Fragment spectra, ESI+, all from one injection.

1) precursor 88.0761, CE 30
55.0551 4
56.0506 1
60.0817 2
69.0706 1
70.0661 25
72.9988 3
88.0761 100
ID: Mass differences fit H2O to 70.0661. No confident formula. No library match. It comes off at 16.1 min.

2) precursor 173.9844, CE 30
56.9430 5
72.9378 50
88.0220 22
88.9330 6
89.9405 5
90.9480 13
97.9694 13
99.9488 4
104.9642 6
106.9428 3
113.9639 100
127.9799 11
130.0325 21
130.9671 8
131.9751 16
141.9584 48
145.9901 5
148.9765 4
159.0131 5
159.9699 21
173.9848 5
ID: Reads as inorganic or metal-containing ion. Confidence 0.80. It comes off at 16.1 min.

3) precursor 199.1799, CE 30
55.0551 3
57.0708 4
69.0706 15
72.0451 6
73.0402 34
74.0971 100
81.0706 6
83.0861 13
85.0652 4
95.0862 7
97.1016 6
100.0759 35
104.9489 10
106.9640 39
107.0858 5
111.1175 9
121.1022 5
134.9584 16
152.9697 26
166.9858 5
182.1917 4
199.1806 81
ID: Ion C11H23N2O+, likely [M+H]+ of C11H22N2O; structure open. Confidence 0.90. It comes off at 16.1 min.
Possible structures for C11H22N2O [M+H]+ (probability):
- 3-cyclohexyl-1,1-diethylurea, CCN(CC)C(=O)NC1CCCCC1: 0.10
- something else: 0.90
Fragment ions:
- m/z 57.0708 C4H9+ (C7H14N2O lost)
- m/z 69.0706 C5H9+ (C6H14N2O lost)
- m/z 72.0451 C3H6NO+ (C8H17N lost)
- m/z 73.0402 C2H5N2O+ (C9H18 lost)
- m/z 74.0971 C4H12N+ (C7H11NO lost)
- m/z 81.0706 C6H9+ (C5H14N2O lost)
- m/z 83.0861 C6H11+ (C5H12N2O lost)
- m/z 95.0862 C7H11+ (C4H12N2O lost)
- m/z 97.1016 C7H13+ (C4H10N2O lost)
- m/z 100.0759 C5H10NO+ (C6H13N lost)
- m/z 107.0858 C8H11+ (C3H12N2O lost)
- m/z 111.1175 C8H15+ (C3H8N2O lost)
- m/z 121.1022 C9H13+ (C2H10N2O lost)
- m/z 199.1806 C11H23N2O+ (precursor)

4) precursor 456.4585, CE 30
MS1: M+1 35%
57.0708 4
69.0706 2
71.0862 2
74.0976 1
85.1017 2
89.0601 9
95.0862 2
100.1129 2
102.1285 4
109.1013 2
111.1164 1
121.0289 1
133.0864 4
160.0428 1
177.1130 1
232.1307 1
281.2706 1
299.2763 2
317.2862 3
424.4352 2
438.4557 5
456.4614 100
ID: Mass differences fit CH4O to 424.4352. By mass alone: 133.0864 C6H13O3+, 109.1013 C8H13+, 102.1285 C6H16N+, 95.0862 C7H11+, 89.0601 C4H9O2+, 85.1017 C6H13+, 71.0862 C5H11+, 69.0706 C5H9+. No confident formula. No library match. It comes off at 16.1 min.

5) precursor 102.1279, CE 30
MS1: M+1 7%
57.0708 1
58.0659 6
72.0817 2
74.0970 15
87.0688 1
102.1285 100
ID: Likely Triethylamine, CCN(CC)CC (C6H15N, [M+H]+). Confidence 0.78. It comes off at 16.1 min.
Possible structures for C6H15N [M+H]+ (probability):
- Triethylamine, CCN(CC)CC: 0.78
- something else: 0.22
Fragment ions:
- m/z 57.0708 C4H9+ (C2H7N lost)
- m/z 58.0659 C3H8N+ (C3H8 lost)
- m/z 72.0817 C4H10N+ (C2H6 lost)
- m/z 74.0970 C4H12N+ (C2H4 lost)
- m/z 102.1285 C6H16N+ (precursor)

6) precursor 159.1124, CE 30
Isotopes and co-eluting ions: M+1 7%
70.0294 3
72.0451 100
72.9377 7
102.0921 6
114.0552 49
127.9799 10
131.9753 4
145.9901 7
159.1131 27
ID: [M+H]+ of C7H14N2O2; best candidate, uncertain: N,N-dimethylmorpholine-4-carboxamide, CN(C)C(=O)N1CCOCC1. Confidence 0.55. It comes off at 16.1 min.
Possible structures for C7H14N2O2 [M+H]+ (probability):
- N,N-dimethylmorpholine-4-carboxamide, CN(C)C(=O)N1CCOCC1: 0.55
- something else: 0.45
Fragment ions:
- m/z 72.0451 C3H6NO+ (C4H9NO lost)
- m/z 102.0921 C5H12NO+ (C2H3NO lost)
- m/z 114.0552 C5H8NO2+ (C2H7N lost)
- m/z 159.1131 C7H15N2O2+ (precursor)

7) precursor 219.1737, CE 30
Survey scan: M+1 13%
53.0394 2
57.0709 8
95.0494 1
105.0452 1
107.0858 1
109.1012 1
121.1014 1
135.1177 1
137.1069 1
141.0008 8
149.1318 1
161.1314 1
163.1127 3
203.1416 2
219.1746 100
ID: Ion formula probably C15H23O+. Confidence 0.66. It comes off at 16.1 min.
Possible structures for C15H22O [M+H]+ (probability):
- 3,5-Di-tert-butylbenzaldehyde, CC(C)(C)c1cc(C=O)cc(C(C)(C)C)c1: 0.17
- C=C1C=C(C(C)(C)C)C(=O)C(C(C)(C)C)=C1: 0.09
- something else: 0.74
Fragment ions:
- m/z 53.0394 C4H5+ (C11H18O lost)
- m/z 57.0709 C4H9+ (C11H14O lost)
- m/z 95.0494 C6H7O+ (C9H16 lost)
- m/z 107.0858 C8H11+ (C7H12O lost)
- m/z 109.1012 C8H13+ (C7H10O lost)
- m/z 121.1014 C9H13+ (C6H10O lost)
- m/z 135.1177 C10H15+ (C5H8O lost)
- m/z 163.1127 C11H15O+ (C4H8 lost)
- m/z 219.1746 C15H23O+ (precursor)

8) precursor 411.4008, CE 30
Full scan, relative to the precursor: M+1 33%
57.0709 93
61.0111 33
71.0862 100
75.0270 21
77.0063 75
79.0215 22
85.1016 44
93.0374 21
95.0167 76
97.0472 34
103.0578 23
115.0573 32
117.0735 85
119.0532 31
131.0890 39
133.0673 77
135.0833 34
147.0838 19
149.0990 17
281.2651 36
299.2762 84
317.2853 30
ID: By mass alone: 85.1016 C6H13+, 71.0862 C5H11+. No confident formula. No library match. It comes off at 16.2 min.

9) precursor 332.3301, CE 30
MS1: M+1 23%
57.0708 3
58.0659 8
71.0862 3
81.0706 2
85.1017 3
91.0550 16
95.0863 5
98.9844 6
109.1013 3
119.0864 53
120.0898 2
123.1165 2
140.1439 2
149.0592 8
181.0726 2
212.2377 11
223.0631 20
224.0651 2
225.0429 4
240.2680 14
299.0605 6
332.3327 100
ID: Ion formula C23H42N+; adduct and structure open. This scan alone may not settle the call. Confidence 0.96. It comes off at 16.1 min.
Fragment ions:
- m/z 57.0708 C4H9+
- m/z 58.0659 C3H8N+
- m/z 71.0862 C5H11+
- m/z 81.0706 C6H9+
- m/z 85.1017 C6H13+
- m/z 91.0550 C7H7+
- m/z 95.0863 C7H11+
- m/z 109.1013 C8H13+
- m/z 119.0864 C9H11+
- m/z 212.2377 C14H30N+ (C9H12 lost)
- m/z 332.3327 C23H42N+ (precursor)

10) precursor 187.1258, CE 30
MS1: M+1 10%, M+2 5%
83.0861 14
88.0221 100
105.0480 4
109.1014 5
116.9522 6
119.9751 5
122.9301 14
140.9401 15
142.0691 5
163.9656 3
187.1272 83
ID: [M+H]+ of C9H18N2S; best candidate, uncertain: 3-cyclohexyl-1,1-dimethylthiourea, CN(C)C(=S)NC1CCCCC1. Confidence 0.62. It comes off at 16.1 min.
Possible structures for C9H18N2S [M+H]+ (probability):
- 3-cyclohexyl-1,1-dimethylthiourea, CN(C)C(=S)NC1CCCCC1: 0.62
- something else: 0.38
Fragment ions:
- m/z 83.0861 C6H11+ (C3H8N2S lost)
- m/z 88.0221 C3H6NS+ (C6H13N lost)
- m/z 105.0480 C3H9N2S+ (C6H10 lost)
- m/z 109.1014 C8H13+ (CH6N2S lost)
- m/z 142.0691 C7H12NS+ (C2H7N lost)
- m/z 187.1272 C9H19N2S+ (precursor)

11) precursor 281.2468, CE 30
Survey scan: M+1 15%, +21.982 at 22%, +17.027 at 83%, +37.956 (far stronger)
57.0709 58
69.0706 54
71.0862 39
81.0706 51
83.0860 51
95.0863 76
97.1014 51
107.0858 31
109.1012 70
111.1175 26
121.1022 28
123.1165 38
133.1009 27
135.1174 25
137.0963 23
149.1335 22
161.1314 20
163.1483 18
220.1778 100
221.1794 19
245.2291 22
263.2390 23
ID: Ion formula C18H33O2+; adduct and structure open. Confidence 1.00. It comes off at 16.2 min.
Fragment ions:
- m/z 57.0709 C4H9+
- m/z 69.0706 C5H9+
- m/z 71.0862 C5H11+
- m/z 81.0706 C6H9+
- m/z 83.0860 C6H11+ (C12H22O2 lost)
- m/z 95.0863 C7H11+ (C11H22O2 lost)
- m/z 97.1014 C7H13+ (C11H20O2 lost)
- m/z 107.0858 C8H11+ (C10H22O2 lost)
- m/z 109.1012 C8H13+ (C10H20O2 lost)
- m/z 111.1175 C8H15+ (C10H18O2 lost)
- m/z 121.1022 C9H13+ (C9H20O2 lost)
- m/z 123.1165 C9H15+ (C9H18O2 lost)
- m/z 133.1009 C10H13+ (C8H20O2 lost)
- m/z 135.1174 C10H15+ (C8H18O2 lost)
- m/z 137.0963 C9H13O+ (C9H20O lost)
- m/z 149.1335 C11H17+ (C7H16O2 lost)
- m/z 163.1483 C12H19+ (C6H14O2 lost)

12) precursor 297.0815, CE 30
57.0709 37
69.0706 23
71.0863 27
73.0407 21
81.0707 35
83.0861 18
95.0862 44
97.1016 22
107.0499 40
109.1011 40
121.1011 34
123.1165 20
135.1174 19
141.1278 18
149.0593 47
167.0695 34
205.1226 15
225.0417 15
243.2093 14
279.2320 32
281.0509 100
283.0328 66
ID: By mass alone: 135.1174 C10H15+, 107.0499 C7H7O+, 95.0862 C7H11+, 83.0861 C6H11+, 71.0863 C5H11+, 69.0706 C5H9+. No confident formula. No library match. It comes off at 16.1 min.

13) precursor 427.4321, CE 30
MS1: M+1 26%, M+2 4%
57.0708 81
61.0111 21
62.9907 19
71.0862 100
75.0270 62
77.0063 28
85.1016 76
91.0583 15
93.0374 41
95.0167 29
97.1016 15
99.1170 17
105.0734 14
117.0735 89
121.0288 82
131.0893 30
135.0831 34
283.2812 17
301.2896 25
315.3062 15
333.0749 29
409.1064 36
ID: By mass alone: 99.1170 C7H15+, 97.1016 C7H13+, 85.1016 C6H13+, 71.0862 C5H11+. No confident formula. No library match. It comes off at 16.1 min.

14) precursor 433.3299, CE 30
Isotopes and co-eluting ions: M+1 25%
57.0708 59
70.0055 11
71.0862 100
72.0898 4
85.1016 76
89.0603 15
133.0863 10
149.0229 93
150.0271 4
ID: Ion C27H45O4+, likely [M+H]+ of C27H44O4; structure open. Confidence 0.90. It comes off at 16.1 min.
Possible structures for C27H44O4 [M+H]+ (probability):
- CC(C)CCCCCCCOC(=O)c1ccccc1C(=O)OCCCCCCC(C)C: 0.14
- 2-O-decyl 1-O-nonyl benzene-1,2-dicarboxylate, CCCCCCCCCCOC(=O)c1ccccc1C(=O)OCCCCCCCCC: 0.09
- something else: 0.77
Fragment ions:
- m/z 57.0708 C4H9+
- m/z 71.0862 C5H11+
- m/z 85.1016 C6H13+
- m/z 149.0229 C8H5O3+

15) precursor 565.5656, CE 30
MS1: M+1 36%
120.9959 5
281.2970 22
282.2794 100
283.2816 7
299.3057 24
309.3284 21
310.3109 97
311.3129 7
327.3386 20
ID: [M+H]+ of C36H72N2O2; probably N-[2-(hexadecanoylamino)ethyl]octadecanamide, CCCCCCCCCCCCCCCCCC(=O)NCCNC(=O)CCCCCCCCCCCCCCC or a near isomer. Class: Fatty Acyls. Confidence 0.73. It comes off at 16.2 min.
Possible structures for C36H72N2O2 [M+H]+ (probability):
- N-[2-(hexadecanoylamino)ethyl]octadecanamide, CCCCCCCCCCCCCCCCCC(=O)NCCNC(=O)CCCCCCCCCCCCCCC: 0.73
- something else: 0.27
Fragment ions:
- m/z 281.2970 C18H37N2+
- m/z 282.2794 C18H36NO+
- m/z 299.3057 C18H39N2O+
- m/z 309.3284 C20H41N2+
- m/z 310.3109 C20H40NO+
- m/z 327.3386 C20H43N2O+

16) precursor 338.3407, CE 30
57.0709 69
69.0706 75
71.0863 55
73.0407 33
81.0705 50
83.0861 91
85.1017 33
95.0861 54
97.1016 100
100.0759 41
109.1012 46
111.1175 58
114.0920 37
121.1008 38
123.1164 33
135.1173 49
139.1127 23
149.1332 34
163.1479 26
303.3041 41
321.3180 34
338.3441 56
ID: Ion C22H44NO+, likely [M+H]+ of C22H43NO; structure open. Confidence 0.94. It comes off at 16.2 min.
Fragment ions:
- m/z 57.0709 C4H9+
- m/z 69.0706 C5H9+
- m/z 71.0863 C5H11+
- m/z 81.0705 C6H9+
- m/z 83.0861 C6H11+
- m/z 85.1017 C6H13+
- m/z 95.0861 C7H11+
- m/z 97.1016 C7H13+
- m/z 100.0759 C5H10NO+
- m/z 109.1012 C8H13+
- m/z 111.1175 C8H15+
- m/z 114.0920 C6H12NO+
- m/z 121.1008 C9H13+
- m/z 123.1164 C9H15+
- m/z 135.1173 C10H15+
- m/z 139.1127 C9H15O+ (C13H29N lost)
- m/z 149.1332 C11H17+ (C11H27NO lost)
- m/z 163.1479 C12H19+ (C10H25NO lost)
- m/z 338.3441 C22H44NO+ (precursor)

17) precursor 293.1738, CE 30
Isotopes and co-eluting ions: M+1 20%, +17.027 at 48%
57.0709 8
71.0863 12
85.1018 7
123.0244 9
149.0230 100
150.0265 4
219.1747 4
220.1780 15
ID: Tentatively 2-nonoxycarbonylbenzoic acid, CCCCCCCCCOC(=O)c1ccccc1C(=O)O or a related isomer (C17H24O4, [M+H]+). Confidence 0.52. It comes off at 16.1 min.
Possible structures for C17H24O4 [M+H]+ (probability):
- monoisononyl phthalate, CC(C)CCCCCCOC(=O)c1ccccc1C(=O)O: 0.18
- 2-nonoxycarbonylbenzoic acid, CCCCCCCCCOC(=O)c1ccccc1C(=O)O: 0.17
- something else: 0.65
Fragment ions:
- m/z 57.0709 C4H9+
- m/z 71.0863 C5H11+
- m/z 85.1018 C6H13+
- m/z 149.0230 C8H5O3+ (C9H20O lost)
- m/z 219.1747 C15H23O+ (C2H2O3 lost)

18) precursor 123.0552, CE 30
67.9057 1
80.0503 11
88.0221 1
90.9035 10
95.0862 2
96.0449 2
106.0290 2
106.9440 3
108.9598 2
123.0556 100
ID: Likely Nicotinamide, NC(=O)c1cccnc1 (C6H6N2O, [M+H]+). It comes off at 16.1 min.

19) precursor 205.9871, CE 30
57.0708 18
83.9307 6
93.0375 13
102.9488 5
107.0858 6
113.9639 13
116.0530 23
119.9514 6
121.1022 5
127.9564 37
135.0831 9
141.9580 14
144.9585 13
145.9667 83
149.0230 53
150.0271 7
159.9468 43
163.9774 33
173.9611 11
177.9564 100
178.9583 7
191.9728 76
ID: Reads as inorganic or metal-containing ion. Confidence 0.80. It comes off at 16.1 min.

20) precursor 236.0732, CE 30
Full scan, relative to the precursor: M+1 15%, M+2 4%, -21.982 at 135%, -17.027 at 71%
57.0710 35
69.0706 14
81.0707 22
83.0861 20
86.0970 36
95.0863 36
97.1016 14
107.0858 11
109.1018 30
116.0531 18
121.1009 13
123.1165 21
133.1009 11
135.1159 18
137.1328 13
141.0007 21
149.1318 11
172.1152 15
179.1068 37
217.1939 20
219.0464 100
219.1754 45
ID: Ion formula probably C12H14NO2S+. It comes off at 16.1 min.

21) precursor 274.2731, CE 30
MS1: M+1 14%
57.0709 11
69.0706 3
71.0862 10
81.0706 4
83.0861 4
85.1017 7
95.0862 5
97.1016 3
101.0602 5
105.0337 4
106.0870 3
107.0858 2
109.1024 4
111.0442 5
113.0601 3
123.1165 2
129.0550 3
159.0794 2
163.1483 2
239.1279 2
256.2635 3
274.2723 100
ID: Mass differences fit H2O to 256.2635. By mass alone: 106.0870 C4H12NO2+, 85.1017 C6H13+, 71.0862 C5H11+, 69.0706 C5H9+. No confident formula. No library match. It comes off at 16.1 min.

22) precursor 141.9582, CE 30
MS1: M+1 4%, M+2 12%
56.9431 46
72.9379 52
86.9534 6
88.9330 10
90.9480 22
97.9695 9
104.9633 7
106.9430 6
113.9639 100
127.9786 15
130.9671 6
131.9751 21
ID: Reads as inorganic or metal-containing ion. Confidence 0.80. It comes off at 16.2 min.

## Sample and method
Organism: Homo sapiens
Mass spectrometer: Agilent 6545 QTOF
Preparation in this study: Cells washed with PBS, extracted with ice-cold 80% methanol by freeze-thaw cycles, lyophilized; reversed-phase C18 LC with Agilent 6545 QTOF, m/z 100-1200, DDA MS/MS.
Extract: 80% methanol
Genotype: KDM2B knockdown (shKDM2B)
Strain: MDA-MB-231
Material: breast cancer cells
Sample: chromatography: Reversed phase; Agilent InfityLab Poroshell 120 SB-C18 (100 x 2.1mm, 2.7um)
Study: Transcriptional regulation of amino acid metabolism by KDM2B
